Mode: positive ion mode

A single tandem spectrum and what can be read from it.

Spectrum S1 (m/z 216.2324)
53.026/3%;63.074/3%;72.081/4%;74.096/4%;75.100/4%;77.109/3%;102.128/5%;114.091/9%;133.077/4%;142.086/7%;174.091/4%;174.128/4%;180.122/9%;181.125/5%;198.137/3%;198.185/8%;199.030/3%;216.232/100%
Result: Best ion formula, uncertain: C13H30NO+.
